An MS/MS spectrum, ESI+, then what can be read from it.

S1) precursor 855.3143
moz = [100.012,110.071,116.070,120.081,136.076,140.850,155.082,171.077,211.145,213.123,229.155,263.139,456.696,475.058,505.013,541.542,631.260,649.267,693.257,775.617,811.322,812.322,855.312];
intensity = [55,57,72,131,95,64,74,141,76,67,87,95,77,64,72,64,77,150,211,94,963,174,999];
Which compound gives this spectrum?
By mass alone: 171.077 C7H11N2O3+, 155.082 C7H11N2O2+, 136.076 C8H10NO+, 116.070 C5H10NO2+, 110.071 C5H8N3+. tR 3.3 min.

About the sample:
Species: Mycobacterium sp. BK086
Instrument: Q Exactive
Extract: methanol-water (1:1)
Method: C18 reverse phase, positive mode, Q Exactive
Material: culture supernatant
Medium: R2A
Strain: Mycobacterium sp. BK086
Project: Populus trees 153 microbial isolates
MassIVE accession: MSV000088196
